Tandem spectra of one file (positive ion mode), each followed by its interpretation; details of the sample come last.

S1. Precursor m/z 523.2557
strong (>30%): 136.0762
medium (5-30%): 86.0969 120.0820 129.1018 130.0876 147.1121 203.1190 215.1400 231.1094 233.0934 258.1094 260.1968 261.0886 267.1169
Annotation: By mass alone: 129.1018 C6H13N2O+, 86.0969 C5H12N+. RT = 3.1 min

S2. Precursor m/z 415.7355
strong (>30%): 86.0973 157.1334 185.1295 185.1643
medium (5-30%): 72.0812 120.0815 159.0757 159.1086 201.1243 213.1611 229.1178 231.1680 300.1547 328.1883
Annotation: By mass alone: 157.1334 C8H17N2O+, 72.0812 C4H10N+. RT = 3.5 min

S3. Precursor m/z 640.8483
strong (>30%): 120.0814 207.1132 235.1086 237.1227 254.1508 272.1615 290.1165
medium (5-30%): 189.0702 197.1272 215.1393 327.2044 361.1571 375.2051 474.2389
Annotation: No confident match or formula. RT = 3.6 min

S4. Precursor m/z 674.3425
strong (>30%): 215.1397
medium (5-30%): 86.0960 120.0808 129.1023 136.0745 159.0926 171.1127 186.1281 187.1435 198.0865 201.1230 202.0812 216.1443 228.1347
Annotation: By mass alone: 171.1127 C8H15N2O2+, 129.1023 C6H13N2O+, 86.0960 C5H12N+. RT = 3.8 min

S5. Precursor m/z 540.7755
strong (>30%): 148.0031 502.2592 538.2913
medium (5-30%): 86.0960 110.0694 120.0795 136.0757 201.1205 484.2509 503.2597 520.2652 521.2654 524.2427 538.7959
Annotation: By mass alone: 136.0757 C8H10NO+, 86.0960 C5H12N+. RT = 4.0 min

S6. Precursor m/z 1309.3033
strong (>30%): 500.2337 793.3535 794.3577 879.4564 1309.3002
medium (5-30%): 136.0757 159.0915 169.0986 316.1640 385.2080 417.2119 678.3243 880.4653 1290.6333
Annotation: By mass alone: 159.0915 C10H11N2+, 136.0757 C8H10NO+. RT = 4.9 min

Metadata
Source: Mus musculus
Instrument: impact
Preparation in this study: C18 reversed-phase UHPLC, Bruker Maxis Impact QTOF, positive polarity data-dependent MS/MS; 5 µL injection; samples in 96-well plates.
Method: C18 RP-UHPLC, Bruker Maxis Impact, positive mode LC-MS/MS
